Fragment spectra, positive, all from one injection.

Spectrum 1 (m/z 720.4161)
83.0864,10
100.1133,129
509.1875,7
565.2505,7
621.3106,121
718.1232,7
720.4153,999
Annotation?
Tentative formulas, best first: C35H62NO14+ (92% of fragment height). Small ions: 100.1133 C6H14N+, 83.0864 C6H11+. RT 280 s.

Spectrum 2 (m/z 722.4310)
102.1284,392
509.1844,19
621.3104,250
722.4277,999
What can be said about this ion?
Tentative formulas, best first: C35H64NO14+ (84% of fragment height). Small ions: 102.1284 C6H16N+. RT 278 s.

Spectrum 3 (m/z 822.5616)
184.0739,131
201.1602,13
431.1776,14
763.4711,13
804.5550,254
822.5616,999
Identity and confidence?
Likely the lipid PC 38:6;O (C46H80NO9P, [M+H]+). RT 288 s.
Annotated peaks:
- 822.5616: precursor
- 804.5550: C46H79NO8P+
- 184.0739: C5H15NO4P+

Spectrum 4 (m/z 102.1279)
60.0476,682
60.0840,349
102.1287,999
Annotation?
Tentative composition C6H16N+. RT 296 s.

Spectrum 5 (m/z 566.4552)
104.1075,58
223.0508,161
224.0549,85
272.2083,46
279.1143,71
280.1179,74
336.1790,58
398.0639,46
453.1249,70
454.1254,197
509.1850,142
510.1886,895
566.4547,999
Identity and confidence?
Tentative composition C30H65NO6P+. RT 283 s.

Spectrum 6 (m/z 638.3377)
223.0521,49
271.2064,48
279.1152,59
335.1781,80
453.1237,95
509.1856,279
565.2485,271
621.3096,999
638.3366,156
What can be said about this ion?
Tentative composition C33H54NO7P2+. RT 274 s.
Annotated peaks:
- 638.3366: precursor
- 621.3096: C33H51O7P2+
- 565.2485: C29H43O7P2+
- 509.1856: C25H35O7P2+
- 453.1237: C21H27O7P2+
- 271.2064: C19H27O+
- 223.0521: C11H12O3P+
Candidates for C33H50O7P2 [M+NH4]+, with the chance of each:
- 39% CC(C)(C)c1ccc(OP2OCC3(CO2)COP(=O)(Oc2ccc(C(C)(C)C)cc2C(C)(C)C)OC3)c(C(C)(C)C)c1
- 61% none of these

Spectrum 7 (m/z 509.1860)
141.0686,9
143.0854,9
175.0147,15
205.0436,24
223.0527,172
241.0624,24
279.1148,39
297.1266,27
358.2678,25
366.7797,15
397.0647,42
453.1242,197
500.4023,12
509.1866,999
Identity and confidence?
Reads as metal adduct ion. RT 279 s.

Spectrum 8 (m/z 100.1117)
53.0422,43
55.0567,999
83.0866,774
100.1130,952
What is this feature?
Tentative composition C6H14N+. A better scan would help confirm this. RT 299 s.

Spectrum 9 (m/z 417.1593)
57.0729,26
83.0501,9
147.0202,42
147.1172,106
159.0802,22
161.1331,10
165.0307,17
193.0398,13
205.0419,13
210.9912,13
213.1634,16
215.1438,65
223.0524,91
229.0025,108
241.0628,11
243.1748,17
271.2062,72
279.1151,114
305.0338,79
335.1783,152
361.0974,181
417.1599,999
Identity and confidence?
[M+H]+ of C19H30O6P2, probably CC(C)(C)c1ccc(OP2OCC3(COP(O)OC3)CO2)c(C(C)(C)C)c1. RT 276 s.
Annotated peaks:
- 417.1599: precursor
- 361.0974: C15H23O6P2+
- 335.1783: C19H28O3P+
- 305.0338: C11H15O6P2+
- 279.1151: C15H20O3P+
- 243.1748: C17H23O+
- 229.0025: C5H11O6P2+ (*OP1OCC2(COP(O)OC2)CO1)
- 223.0524: C11H12O3P+
- 215.1438: C15H19O+
- 213.1634: C16H21+
- 210.9912: C5H9O5P2+ (*P1OCC2(CO1)COP(O)OC2)
- 193.0398: C3H15O5P2+
- 161.1331: C12H17+
- 159.0802: C11H11O+
- 147.1172: C11H15+
- 147.0202: C5H8O3P+
- 83.0501: C5H7O+
Candidates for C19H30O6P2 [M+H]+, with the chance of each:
- 79% CC(C)(C)c1ccc(OP2OCC3(COP(O)OC3)CO2)c(C(C)(C)C)c1
- 21% none of these

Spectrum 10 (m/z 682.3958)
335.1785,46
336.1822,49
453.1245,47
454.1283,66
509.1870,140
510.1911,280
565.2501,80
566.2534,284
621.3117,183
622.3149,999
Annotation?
Tentative formulas, best first: C39H56NO9+ (68% of fragment height). RT 282 s.

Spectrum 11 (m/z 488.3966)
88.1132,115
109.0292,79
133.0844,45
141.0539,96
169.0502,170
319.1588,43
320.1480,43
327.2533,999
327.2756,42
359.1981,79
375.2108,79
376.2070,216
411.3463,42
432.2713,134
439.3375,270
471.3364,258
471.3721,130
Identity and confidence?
Tentative composition C27H54NO6+. RT 297 s.
Annotated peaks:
- 471.3721: C27H51O6+
- 411.3463: C25H47O4+
- 327.2533: C19H35O4+
- 169.0502: C8H9O4+
- 141.0539: C7H9O3+
- 109.0292: C6H5O2+

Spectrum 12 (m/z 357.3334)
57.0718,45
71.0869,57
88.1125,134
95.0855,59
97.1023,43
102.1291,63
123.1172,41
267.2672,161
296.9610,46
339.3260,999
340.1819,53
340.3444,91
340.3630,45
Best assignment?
Ion C22H45O3+, likely [M+H]+ of C22H44O3; structure open. Class: Fatty Acyls. RT 292 s.
Annotated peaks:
- 339.3260: C22H43O2+
- 267.2672: C18H35O+
- 123.1172: C9H15+
- 97.1023: C7H13+
- 95.0855: C7H11+

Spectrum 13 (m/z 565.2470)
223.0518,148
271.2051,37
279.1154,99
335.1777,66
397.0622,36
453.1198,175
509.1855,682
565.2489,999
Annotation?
Tentative composition C29H43O7P2+. RT 286 s.
Annotated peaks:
- 565.2489: precursor
- 509.1855: C25H35O7P2+
- 453.1198: C21H27O7P2+
- 397.0622: C17H19O7P2+
- 271.2051: C19H27O+
- 223.0518: C11H12O3P+

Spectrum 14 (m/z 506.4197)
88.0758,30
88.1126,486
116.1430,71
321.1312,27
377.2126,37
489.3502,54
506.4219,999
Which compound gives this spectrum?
Tentative formulas, best first: C31H56NO4+ (54% of fragment height). Small ions: 116.1430 C7H18N+, 88.1126 C5H14N+, 88.0758 C4H10NO+. RT 297 s.

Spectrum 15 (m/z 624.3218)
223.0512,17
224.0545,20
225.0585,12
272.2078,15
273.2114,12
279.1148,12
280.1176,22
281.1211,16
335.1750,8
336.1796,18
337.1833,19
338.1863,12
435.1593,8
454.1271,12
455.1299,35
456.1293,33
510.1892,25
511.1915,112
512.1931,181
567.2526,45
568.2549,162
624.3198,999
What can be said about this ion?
Tentative formulas, best first: C32H50NO9S+ (91% of fragment height). RT 284 s.

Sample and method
Organism: Rattus norvegicus
This injection: treatment: untrained control; method: RP LC-QTOF; strain: low capacity runner (LCR); time: 14 week of age; sex: Male; material: plasma
Project: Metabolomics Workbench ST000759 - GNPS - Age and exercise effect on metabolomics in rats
Tags: Metabolomics Workbench, ST000759, MS analysis
